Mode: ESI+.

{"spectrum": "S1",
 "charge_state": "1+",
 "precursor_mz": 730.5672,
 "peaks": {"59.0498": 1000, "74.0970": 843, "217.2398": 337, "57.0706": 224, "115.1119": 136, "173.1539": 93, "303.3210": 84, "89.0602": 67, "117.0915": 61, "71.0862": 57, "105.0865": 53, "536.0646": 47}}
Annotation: Tentative composition C37H80NO12+. Likely class: Organooxygen compounds. Estimated probability 0.71. Retention 642 s.
Annotated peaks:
  57.0706 C4H9+
  59.0498 C3H7O+
  71.0862 C5H11+
  89.0602 C4H9O2+
  115.1119 C7H15O+
  117.0915 C6H13O2+
  173.1539 C10H21O2+

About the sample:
Source given for the study: environmental samples
Mass spectrometer: Q Exactive HF
Preparation in this study: Solid phase extraction of river water on C18, HLB or PPL cartridges; analysis by LC-MS/MS on a Q Exactive HF.
Material: river water dissolved organic matter
Extract: PPL solid phase extraction
Data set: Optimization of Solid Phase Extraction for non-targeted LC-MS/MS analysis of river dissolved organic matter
